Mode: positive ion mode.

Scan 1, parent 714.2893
682.2608[1000] <C34H40N3O12+>, 367.1286[888] <C20H19N2O5+>, 163.0389[639] <C9H7O3+>, 683.2627[586], 166.0864[547] <C9H12NO2+>, 339.1341[517] <C19H19N2O4+>, 488.1825[429] <C27H26N3O6+>, 355.1290[372] <C19H19N2O5+>, 335.1017[362] <C16H17NO7+•>, 353.1194[310]
C35H44N3O13+; most likely C35H43N3O13 as [M+H]+. No structure assigned. This scan alone may not settle the call. Retention 162 s.

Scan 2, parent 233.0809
233.0807[1000] <C13H13O4+ precursor>, 189.0910[920] <C12H13O2+>, 87.0446[891] <C4H7O2+>, 174.0675[883] <C11H10O2+•>, 217.1069[671], 187.0781[648], 215.0702[459] <C13H11O3+>, 172.0969[446], 129.0700[421] <C10H9+>, 173.0833[359]
C13H13O4+; most likely C13H12O4 as [M+H]+. No structure assigned. Retention 149 s.

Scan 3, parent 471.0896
471.0897[1000] <C21H20NaO11+ precursor>, 309.0366[220] <C15H10NaO6+>, 308.0285[129] <C15H9NaO6+•>, 185.0420[123] <C6H10NaO5+>, 310.0399[43], 163.0411[12], 186.0477[12], 309.0033[11], 177.0568[10], 172.0985[5]
[M+Na]+ of C21H20O11; probably Kaempferol-3-O-glucoside, O=c1c(OC2OC(CO)C(O)C(O)C2O)c(-c2ccc(O)cc2)oc2cc(O)cc(O)c12 or a near isomer. Class: Flavonoids. Retention 163 s.
Possible structures for C21H20O11 [M+Na]+ (probability): 82% Kaempferol-3-O-glucoside, O=c1c(OC2OC(CO)C(O)C(O)C2O)c(-c2ccc(O)cc2)oc2cc(O)cc(O)c12; 4% kaempferol 3-O-glucofuranoside, O=c1c(OC2OC(C(O)CO)C(O)C2O)c(-c2ccc(O)cc2)oc2cc(O)cc(O)c12; 14% something else

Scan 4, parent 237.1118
219.1016[1000] <C13H15O3+>, 187.0753[668] <C12H11O2+>, 159.0805[598] <C11H11O+>, 131.0857[317] <C10H11+>, 237.1120[268] <C13H17O4+ precursor>, 207.1018[258] <C12H15O3+>, 144.0572[167] <C10H8O+•>, 220.1056[155], 175.0759[146] <C11H11O2+>, 188.0815[132]
C13H17O4+; most likely C13H16O4 as [M+H]+. No structure assigned. Retention 163 s.

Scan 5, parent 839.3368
627.2438[1000], 204.0688[798] <C14H8N2+•>, 474.1655[606] <C26H24N3O6+>, 325.1182[470] <C18H17N2O4+>, 628.2503[414] <C31H38N3O11+>, 303.1342[341] <C16H19N2O4+>, 166.0887[293], 285.1285[291] <C21H17O+>, 415.1619[237], 432.1639[218]
[M+H]+ of C41H50N4O15; probably Ep-PxB-2, COC(=O)C1C(=O)c2c([nH]c(Cc3[nH]c(C=O)c(C)c3CCOC3OC(CO)C(O)C(O)C3O)c2C)C1c1[nH]c(C=C2NC(=O)C(C(O)CO)=C2C)c(C)c1CCC(=O)O or a near isomer. Retention 171 s.
Possible structures for C41H50N4O15 [M+H]+ (probability): 47% Ep-PxB-2, COC(=O)C1C(=O)c2c([nH]c(Cc3[nH]c(C=O)c(C)c3CCOC3OC(CO)C(O)C(O)C3O)c2C)C1c1[nH]c(C=C2NC(=O)C(C(O)CO)=C2C)c(C)c1CCC(=O)O; 53% something else

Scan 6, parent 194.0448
166.0498[1000] <C8H8NO3+>, 194.0447[280] <C9H8NO4+ precursor>, 177.0545[254], 110.0603[182] <C6H8NO+>, 145.0283[156], 178.0491[120], 95.0496[107] <C6H7O+>, 167.0533[101], 150.0549[90] <C8H8NO2+>, 135.0440[64] <C8H7O2+>
The ion is C9H8NO4+. Retention 142 s.
Possible structures (probability): 30% DIMBOA, COc1ccc2c(c1)OC(O)C(=O)N2O as [M+H-H2O]+; 5% 6-methoxy-2-oxo-1,3-benzoxazole-3-carbaldehyde, COc1ccc2c(c1)oc(=O)n2C=O as [M+H]+; 65% something else

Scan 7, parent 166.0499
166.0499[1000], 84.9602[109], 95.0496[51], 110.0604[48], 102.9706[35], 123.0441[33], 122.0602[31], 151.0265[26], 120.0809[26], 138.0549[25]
Likely calcium adduct ion: CaC2H12N3O3+. Retention 151 s.

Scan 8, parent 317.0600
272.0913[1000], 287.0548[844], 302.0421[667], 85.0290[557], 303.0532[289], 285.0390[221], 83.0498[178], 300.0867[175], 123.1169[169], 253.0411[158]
Small ions: 85.0290 C4H5O2+, 83.0498 C5H7O+. No confident formula. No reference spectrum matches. Retention 162 s.

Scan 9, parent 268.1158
186.1125[1000] <C9H16NO3+>, 172.0968[804] <C8H14NO3+>, 101.0601[698] <C5H9O2+>, 87.0446[453] <C4H7O2+>, 268.1154[291] <C11H19NNaO5+ precursor>, 187.1162[114], 173.1004[78], 208.0945[61] <C9H15NNaO3+>, 194.0796[52] <C8H13NNaO3+>, 102.0646[38]
C11H19NNaO5+; most likely C11H19NO5 as [M+Na]+. No structure assigned. Class: Carboxylic acids and derivatives. Another ion of the same compound would help confirm this. Retention 153 s.

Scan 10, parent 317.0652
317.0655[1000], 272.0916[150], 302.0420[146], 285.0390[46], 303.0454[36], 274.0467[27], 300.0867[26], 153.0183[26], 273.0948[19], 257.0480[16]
The ion is C16H13O7+. Retention 168 s.

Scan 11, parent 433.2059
155.0703[1000] <C8H11O3+>, 433.2061[348] <C20H33O10+ precursor>, 303.0498[292], 166.0499[236], 173.0809[211] <C8H13O4+>, 271.0596[161], 111.0443[159] <C6H7O2+>, 217.1103[151], 389.1806[113] <C18H29O9+>, 156.0757[88]
C20H33O10+; most likely C10H16O5 as [2M+H]+. No structure assigned. Another ion of the same compound would help confirm this. Retention 171 s.

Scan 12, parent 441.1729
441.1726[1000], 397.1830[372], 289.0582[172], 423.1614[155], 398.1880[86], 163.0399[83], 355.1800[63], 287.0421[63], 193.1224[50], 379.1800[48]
The ion is C19H30NaO10+. This scan alone may not settle the call. Retention 163 s.

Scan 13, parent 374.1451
91.0547[1000] <C7H7+>, 85.0290[547] <C4H5O2+>, 127.0391[541] <C6H7O3+>, 105.0186[490] <C3H5O4+>, 145.0496[230] <C6H9O4+>, 97.0288[215] <C5H5O2+>, 109.0287[203] <C6H5O2+>, 87.0082[156] <C3H3O3+>, 231.0498[146] <C9H11O7+>, 159.0287[121] <C6H7O5+>
[M+NH4]+ of C16H20O9; a weak lead is O=C(O)CC(=O)OCC1OC(OCc2ccccc2)C(O)C(O)C1O or something close to it. Class: Organooxygen compounds. Retention 143 s.
Possible structures for C16H20O9 [M+NH4]+ (probability): 55% O=C(O)CC(=O)OCC1OC(OCc2ccccc2)C(O)C(O)C1O; 45% something else

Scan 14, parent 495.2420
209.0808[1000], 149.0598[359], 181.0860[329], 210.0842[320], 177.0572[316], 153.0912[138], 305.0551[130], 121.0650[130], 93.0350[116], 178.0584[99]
Tentative composition C25H36NO9+. The selected precursor is its M+1 isotope peak. Retention 163 s.

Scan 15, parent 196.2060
196.2059[1000] <C13H26N+ precursor>, 114.1280[188] <C7H16N+ (piece *N(C)C1CCCCC1)>, 83.0861[60] <C6H11+ (piece *C1CCCCC1)>, 178.0493[25], 150.0549[21], 115.1313[16], 179.1068[11], 140.0707[10], 135.1169[6]
Likely N,N-Dicyclohexylmethylamine, CN(C1CCCCC1)C1CCCCC1 (C13H25N, [M+H]+). This scan alone may not settle the call. Retention 152 s.
Possible structures for C13H25N [M+H]+ (probability): 72% N,N-Dicyclohexylmethylamine, CN(C1CCCCC1)C1CCCCC1; 14% N-hept-6-enylcyclohexanamine, C=CCCCCCNC1CCCCC1; 14% something else

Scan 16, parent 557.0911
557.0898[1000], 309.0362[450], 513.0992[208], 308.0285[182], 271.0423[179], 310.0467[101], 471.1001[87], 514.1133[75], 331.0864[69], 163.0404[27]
C24H22NaO14+; most likely C24H22O14 as [M+Na]+. No structure assigned. Retention 173 s.

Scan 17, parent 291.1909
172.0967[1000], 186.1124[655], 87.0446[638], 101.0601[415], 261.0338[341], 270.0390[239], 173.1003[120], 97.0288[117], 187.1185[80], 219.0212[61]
Small ions: 101.0601 C5H9O2+, 87.0446 C4H7O2+. Formula candidates: C13H27N2O5+ (score 0.36, explains 52%). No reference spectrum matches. Retention 153 s.

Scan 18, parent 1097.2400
633.1425[1000] <C36H25O11+>, 634.1467[336], 331.0995[173], 487.0817[60], 635.1470[43], 324.0286[38], 325.0365[30], 632.9902[29], 303.0552[26], 488.0919[24]
Tentative composition C50H49O28+. Another ion of the same compound would help confirm this. Retention 153 s.

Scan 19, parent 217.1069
155.0703[1000] <C8H11O3+>, 217.1066[874] <C10H17O5+ precursor>, 173.0808[857] <C8H13O4+>, 158.0812[736], 111.0444[627] <C6H7O2+>, 87.0446[405] <C4H7O2+>, 129.0547[226] <C6H9O3+>, 101.0612[207], 189.0911[167], 86.0606[157]
Tentatively Lactone G (AA-DEG), O=C1CCCCC(=O)OCCOCCO1 (C10H16O5, [M+H]+). This scan alone may not settle the call. Retention 160 s.
Possible structures for C10H16O5 [M+H]+ (probability): 58% Lactone G (AA-DEG), O=C1CCCCC(=O)OCCOCCO1; 42% something else

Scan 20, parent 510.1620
302.1021[1000] <C16H16NO5+>, 330.0969[397] <C17H16NO6+>, 303.1054[218], 331.1001[96], 348.1094[77] <C17H18NO7+>, 189.0939[53], 242.0809[36], 85.0290[35], 287.0835[33], 270.0763[28]
C23H28NO12+; most likely C23H27NO12 as [M+H]+. No structure assigned. Retention 165 s.

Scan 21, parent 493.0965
303.0497[1000] <C15H11O7+>, 209.0808[740] <C11H13O4+>, 149.0597[260] <C9H9O2+>, 177.0546[223] <C10H9O3+>, 181.0858[215] <C10H13O3+>, 304.0530[186], 331.0809[102] <C17H15O7+>, 121.0650[90] <C8H9O+>, 153.0910[88] <C9H13O2+>, 93.0340[73] <C6H5O+>
C22H21O13+; most likely C22H20O13 as [M+H]+. No structure assigned. Retention 167 s.
Possible structures for C22H20O13 [M+H]+ (probability): 6% O=COCC1OC(Oc2c(-c3ccc(O)c(O)c3)oc3cc(O)cc(O)c3c2=O)C(O)C(O)C1O (in silico); 4% O=CC1(Oc2c(-c3ccc(O)c(O)c3)oc3cc(O)cc(O)c3c2=O)OC(CO)C(O)C(O)C1O; 90% something else

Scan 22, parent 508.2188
237.0757[1000] <C12H13O5+>, 209.0809[273] <C11H13O4+>, 177.0547[229] <C10H9O3+>, 191.0703[216] <C11H11O3+>, 149.0599[190] <C9H9O2+>, 238.0792[169], 148.0520[89], 181.0860[85] <C10H13O3+>, 163.0392[78] <C9H7O3+>, 121.0650[77] <C8H9O+>
C25H34NO10+; most likely C25H30O10 as [M+NH4]+. No structure assigned. Retention 174 s.

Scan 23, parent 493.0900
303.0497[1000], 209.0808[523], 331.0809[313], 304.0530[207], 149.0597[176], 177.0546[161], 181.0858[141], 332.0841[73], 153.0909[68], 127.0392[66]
Small ions: 127.0392 C6H7O3+. Formula candidates: C29H17O8+ (score 0.16, explains 100%). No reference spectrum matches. Retention 162 s.

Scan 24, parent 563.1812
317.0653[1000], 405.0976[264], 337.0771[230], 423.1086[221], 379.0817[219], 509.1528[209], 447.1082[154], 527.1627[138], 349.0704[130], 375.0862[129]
Mass differences fit 2 H2O to 527.1627. No confident formula. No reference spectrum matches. Retention 172 s.

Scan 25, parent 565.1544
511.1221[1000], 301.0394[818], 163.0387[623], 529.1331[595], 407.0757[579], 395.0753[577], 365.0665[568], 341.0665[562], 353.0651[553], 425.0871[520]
The ion is C26H29O14+. This scan alone may not settle the call. Retention 156 s.

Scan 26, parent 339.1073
177.0547[1000] <C10H9O3+>, 145.0303[318], 137.0614[188], 178.0607[124], 321.0970[114] <C16H17O7+>, 81.0341[86] <C5H5O+>, 109.0290[77] <C6H5O2+>, 175.0782[67], 251.1104[54], 311.1321[54]
C16H19O8+; most likely C16H20O9 as [M+H-H2O]+. No structure assigned. Class: Cinnamic acids and derivatives. This scan alone may not settle the call. Retention 174 s.
Possible structures for C16H20O9 [M+H-H2O]+ (probability): 17% HY-N2723, COc1cc(C=CC(=O)OCC2OC(O)C(O)C(O)C2O)ccc1O; 13% Feruloyl Hexoside, COc1cc(C=CC(=O)OC2OC(CO)C(O)C(O)C2O)ccc1O; 70% something else

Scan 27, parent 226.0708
166.0499[1000] <C8H8NO3+>, 110.0604[125] <C6H8NO+>, 95.0496[113] <C6H7O+>, 123.0442[111] <C7H7O2+>, 167.0535[100], 138.0550[78] <C7H8NO2+>, 163.0389[76] <C9H7O3+>, 122.0603[74] <C7H8NO+>, 151.0264[46], 141.0549[22]
Tentatively HDMBOA, COc1ccc2c(c1)OC(O)C(=O)N2OC (C10H11NO5, [M+H]+). Retention 147 s.
Possible structures for C10H11NO5 [M+H]+ (probability): 66% HDMBOA, COc1ccc2c(c1)OC(O)C(=O)N2OC; 4% 4-hydroxy-2,7-dimethoxy-1,4-benzoxazin-3-one, COc1ccc2c(c1)OC(OC)C(=O)N2O; 3% COC(=O)C(=O)Nc1cc(OC)ccc1O (in silico); 27% something else

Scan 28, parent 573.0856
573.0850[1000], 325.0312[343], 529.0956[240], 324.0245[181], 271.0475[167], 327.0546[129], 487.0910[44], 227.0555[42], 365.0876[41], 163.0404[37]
The ion is C24H22NaO15+. This scan alone may not settle the call. Retention 165 s.

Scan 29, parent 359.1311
359.1310[1000] <C14H24NaO9+ precursor>, 315.1408[167] <C13H24NaO7+>, 273.1358[35], 316.1508[23], 271.0465[17], 227.0553[17], 127.0015[7], 87.0454[7], 297.1339[7], 85.0296[6]
C14H24NaO9+; most likely C14H24O9 as [M+Na]+. No structure assigned. This scan alone may not settle the call. Retention 152 s.

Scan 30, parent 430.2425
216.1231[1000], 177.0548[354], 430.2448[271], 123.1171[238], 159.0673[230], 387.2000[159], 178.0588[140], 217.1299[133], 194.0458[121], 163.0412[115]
Small ions: 123.1171 C9H15+. No confident formula. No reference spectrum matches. Retention 160 s.

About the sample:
Source: Zea mays
Mass spectrometer: Q-Exactive
Sample metadata: health: healthy; method: Q-Exactive LC-MS/MS
Project: 3D-Maize I
Repository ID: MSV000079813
